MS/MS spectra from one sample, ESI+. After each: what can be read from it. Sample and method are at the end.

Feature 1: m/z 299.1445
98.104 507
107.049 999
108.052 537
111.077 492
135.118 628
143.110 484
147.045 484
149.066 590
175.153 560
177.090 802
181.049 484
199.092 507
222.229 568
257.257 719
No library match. No confident formula. Low-mass fragments fit 135.118 C10H15+. It comes off at 220 s.

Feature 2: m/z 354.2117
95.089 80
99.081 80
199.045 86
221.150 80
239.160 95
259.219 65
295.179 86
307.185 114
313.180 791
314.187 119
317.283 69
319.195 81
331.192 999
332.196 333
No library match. No confident formula. Low-mass fragments fit 99.081 C6H11O+. It comes off at 308 s.

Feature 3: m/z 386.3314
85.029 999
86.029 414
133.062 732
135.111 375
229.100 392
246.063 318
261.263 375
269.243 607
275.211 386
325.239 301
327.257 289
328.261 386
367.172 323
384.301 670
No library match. No confident formula. Precursor loses C3H9N to 327.257. Low-mass fragments fit 85.029 C4H5O2+. It comes off at 354 s.

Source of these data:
Organism or sample type: Homo sapiens
Acquired on: maXis
Preparation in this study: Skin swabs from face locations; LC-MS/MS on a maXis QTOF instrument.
Treatment: Colgate facial cleanser
Material: facial skin swab
Time: day 1, 24 hours after first use
Data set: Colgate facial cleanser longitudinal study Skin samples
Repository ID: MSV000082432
